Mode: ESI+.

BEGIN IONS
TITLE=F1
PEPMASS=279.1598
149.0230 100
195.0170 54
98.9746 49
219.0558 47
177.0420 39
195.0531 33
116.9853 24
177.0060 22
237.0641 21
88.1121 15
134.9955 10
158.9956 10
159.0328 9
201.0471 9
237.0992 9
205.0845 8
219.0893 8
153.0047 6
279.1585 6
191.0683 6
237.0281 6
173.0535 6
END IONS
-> C16H23O4+; most likely C16H22O4 as [M+H]+. No structure assigned. Much of the strong signal is not assigned to this ion. Elutes at 709 s.

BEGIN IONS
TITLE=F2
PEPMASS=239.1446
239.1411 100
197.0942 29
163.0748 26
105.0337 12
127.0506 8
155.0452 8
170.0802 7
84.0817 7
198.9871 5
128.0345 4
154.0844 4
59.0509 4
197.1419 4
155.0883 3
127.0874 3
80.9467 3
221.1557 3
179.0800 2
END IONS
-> No formula scored well. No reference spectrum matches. Elutes at 939 s.

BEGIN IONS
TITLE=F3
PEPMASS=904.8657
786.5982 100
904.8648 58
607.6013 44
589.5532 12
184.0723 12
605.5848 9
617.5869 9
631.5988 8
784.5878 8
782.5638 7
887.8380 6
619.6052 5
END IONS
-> Ion formula probably C58H114NO5+. A better scan would help confirm this. Elutes at 686 s.

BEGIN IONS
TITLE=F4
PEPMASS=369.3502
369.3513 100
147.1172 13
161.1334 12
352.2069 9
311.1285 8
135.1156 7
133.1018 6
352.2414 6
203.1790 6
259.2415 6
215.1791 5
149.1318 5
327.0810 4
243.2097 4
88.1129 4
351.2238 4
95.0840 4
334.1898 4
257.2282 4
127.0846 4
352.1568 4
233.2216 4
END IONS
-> Ion formula probably C27H45+. This spectrum alone may not be enough to confirm it. Elutes at 741 s.

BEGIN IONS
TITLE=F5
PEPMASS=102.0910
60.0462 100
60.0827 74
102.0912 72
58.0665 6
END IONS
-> Ion formula probably C5H12NO+. Elutes at 787 s.

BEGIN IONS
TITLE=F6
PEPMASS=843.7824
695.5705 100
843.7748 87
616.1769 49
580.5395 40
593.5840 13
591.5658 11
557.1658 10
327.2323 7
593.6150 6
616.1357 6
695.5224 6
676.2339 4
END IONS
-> Ion formula probably C53H104NaO5+. Another ion of the same compound would help confirm this. Elutes at 678 s.

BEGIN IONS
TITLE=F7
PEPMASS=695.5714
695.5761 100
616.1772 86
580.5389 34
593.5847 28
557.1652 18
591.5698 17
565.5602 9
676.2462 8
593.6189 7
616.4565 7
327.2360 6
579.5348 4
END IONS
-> Ion formula probably C47H76NaO2+. A better scan would help confirm this. Much of the strong signal is not assigned to this ion. Elutes at 678 s.

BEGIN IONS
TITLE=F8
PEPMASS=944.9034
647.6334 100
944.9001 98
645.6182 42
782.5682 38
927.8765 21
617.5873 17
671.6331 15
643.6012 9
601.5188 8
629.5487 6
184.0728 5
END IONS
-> Ion formula probably C61H118NO5+. Elutes at 696 s.
Peaks:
- m/z 944.9001 precursor
- m/z 927.8765 C61H115O5+ (loss of NH3)
- m/z 671.6331 C45H83O3+
- m/z 647.6334 C43H83O3+
- m/z 645.6182 C43H81O3+
- m/z 643.6012 C43H79O3+
- m/z 617.5873 C41H77O3+

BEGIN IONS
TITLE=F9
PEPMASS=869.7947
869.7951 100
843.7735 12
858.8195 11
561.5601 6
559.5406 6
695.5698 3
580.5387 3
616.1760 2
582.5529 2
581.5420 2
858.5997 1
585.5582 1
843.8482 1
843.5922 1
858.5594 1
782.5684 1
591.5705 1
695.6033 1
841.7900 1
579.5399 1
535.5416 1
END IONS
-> The ion is C55H106NaO5+. Another ion of the same compound would help confirm this. Elutes at 678 s.

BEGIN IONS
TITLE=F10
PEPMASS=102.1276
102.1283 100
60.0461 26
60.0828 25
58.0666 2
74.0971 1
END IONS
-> Ion formula probably C6H16N+. Elutes at 707 s.

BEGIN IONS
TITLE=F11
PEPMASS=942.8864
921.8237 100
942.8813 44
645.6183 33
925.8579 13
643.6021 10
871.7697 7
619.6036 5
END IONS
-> The ion is C61H116NO5+. Elutes at 683 s.

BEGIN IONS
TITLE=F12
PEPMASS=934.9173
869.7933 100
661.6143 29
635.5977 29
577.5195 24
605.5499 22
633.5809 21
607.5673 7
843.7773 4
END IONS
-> The ion is C60H120NO5+. Elutes at 678 s.

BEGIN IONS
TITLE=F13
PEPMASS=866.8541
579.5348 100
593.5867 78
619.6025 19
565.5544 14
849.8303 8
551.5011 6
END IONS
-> The ion is C55H112NO5+. Elutes at 693 s.

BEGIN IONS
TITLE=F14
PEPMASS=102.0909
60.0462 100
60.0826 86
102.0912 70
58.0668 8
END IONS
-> Ion formula probably C5H12NO+. Elutes at 745 s.

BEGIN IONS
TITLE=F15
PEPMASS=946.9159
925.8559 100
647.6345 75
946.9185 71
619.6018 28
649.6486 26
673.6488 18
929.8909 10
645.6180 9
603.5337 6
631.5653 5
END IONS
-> The ion is C61H120NO5+. Likely class: Glycerolipids. (p = 0.97). Elutes at 711 s.
Peaks:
- m/z 946.9185 precursor
- m/z 929.8909 C61H117O5+ (loss of NH3)
- m/z 673.6488 C45H85O3+
- m/z 649.6486 C43H85O3+
- m/z 647.6345 C43H83O3+
- m/z 645.6180 C43H81O3+
- m/z 619.6018 C41H79O3+

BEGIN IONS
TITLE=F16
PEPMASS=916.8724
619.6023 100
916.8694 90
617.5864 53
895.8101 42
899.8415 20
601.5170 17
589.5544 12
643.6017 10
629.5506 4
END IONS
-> Ion formula probably C59H114NO5+. Elutes at 681 s.
Peaks:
- m/z 916.8694 precursor
- m/z 899.8415 C59H111O5+ (loss of NH3)
- m/z 643.6017 C43H79O3+
- m/z 619.6023 C41H79O3+
- m/z 617.5864 C41H77O3+
- m/z 589.5544 C39H73O3+

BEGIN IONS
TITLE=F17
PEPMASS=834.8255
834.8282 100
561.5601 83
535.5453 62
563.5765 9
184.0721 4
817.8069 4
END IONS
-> Ion formula probably C54H108NO4+. (p = 0.63). Elutes at 689 s.
Peaks:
- m/z 834.8282 precursor
- m/z 817.8069 C54H105O4+ (loss of NH3)
- m/z 563.5765 C38H75O2+
- m/z 561.5601 C38H73O2+
- m/z 535.5453 C36H71O2+

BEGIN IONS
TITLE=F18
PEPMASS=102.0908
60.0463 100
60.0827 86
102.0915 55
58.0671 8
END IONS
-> Ion formula probably C5H12NO+. Elutes at 1017 s.

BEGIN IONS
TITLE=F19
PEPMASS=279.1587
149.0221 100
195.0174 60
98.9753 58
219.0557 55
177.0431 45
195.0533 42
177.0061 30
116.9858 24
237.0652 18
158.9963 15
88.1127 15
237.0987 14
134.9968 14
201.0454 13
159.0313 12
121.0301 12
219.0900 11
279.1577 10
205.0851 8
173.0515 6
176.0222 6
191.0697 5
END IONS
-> The ion is C16H23O4+. Much of the strong signal is not assigned to this ion. Elutes at 687 s.

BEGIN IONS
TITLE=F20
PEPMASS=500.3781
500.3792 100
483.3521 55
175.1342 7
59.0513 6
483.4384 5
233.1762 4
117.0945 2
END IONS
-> [M+NH4]+ of C24H50O9; a weak lead is PPG (8), CC(O)COC(C)COC(C)COC(C)COC(C)COC(C)COC(C)COC(C)CO or something close to it. (p = 0.67). Elutes at 914 s.
Possible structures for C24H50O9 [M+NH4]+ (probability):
- PPG (8), CC(O)COC(C)COC(C)COC(C)COC(C)COC(C)COC(C)COC(C)CO, p=0.10
- CC(O)COC(C)COC(C)COC(C)COCC(C)OCC(C)OCC(C)OCC(C)O, p=0.07
- OCCCOCCCOCCCOCCCOCCCOCCCOCCCOCCCO, p=0.06
- none of these, p=0.77
Peaks:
- m/z 500.3792 precursor
- m/z 483.3521 C24H51O9+ (loss of NH3)
- m/z 233.1762 C12H25O4+
- m/z 175.1342 C9H19O3+

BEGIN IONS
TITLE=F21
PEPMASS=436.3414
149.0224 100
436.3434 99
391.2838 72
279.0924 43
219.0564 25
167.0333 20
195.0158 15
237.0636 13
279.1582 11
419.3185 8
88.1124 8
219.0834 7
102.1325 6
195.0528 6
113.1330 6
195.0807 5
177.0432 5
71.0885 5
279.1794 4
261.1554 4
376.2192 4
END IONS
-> Ion formula probably C26H46NO4+. Elutes at 688 s.

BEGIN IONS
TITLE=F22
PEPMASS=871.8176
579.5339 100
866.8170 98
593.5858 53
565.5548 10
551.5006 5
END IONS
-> Ion formula probably C55H108NaO5+. (p = 0.50). Elutes at 693 s.
Peaks:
- m/z 593.5858 C39H77O3+
- m/z 565.5548 C37H73O3+

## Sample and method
Organism: Mus musculus
Material: plasma
Time: 10 months
Treatment: maternal control diet, no BPA
Project: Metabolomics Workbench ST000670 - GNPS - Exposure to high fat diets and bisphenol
